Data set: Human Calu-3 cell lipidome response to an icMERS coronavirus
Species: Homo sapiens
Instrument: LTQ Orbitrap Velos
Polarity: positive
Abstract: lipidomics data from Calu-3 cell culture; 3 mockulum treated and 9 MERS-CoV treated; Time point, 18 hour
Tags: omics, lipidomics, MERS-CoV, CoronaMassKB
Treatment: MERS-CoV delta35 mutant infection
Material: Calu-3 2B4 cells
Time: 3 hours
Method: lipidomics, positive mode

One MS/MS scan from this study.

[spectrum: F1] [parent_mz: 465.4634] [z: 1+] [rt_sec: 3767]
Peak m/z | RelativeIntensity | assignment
411.4543 | 100 | C28H59O+ (loss of C3H2O)
391.4359 | 15 | 
373.4277 | 5 | 
393.4506 | 3 | 
Interpretation: Best ion formula, uncertain: C31H61O2+. Another ion of the same compound would help confirm this. Estimated probability 0.60.
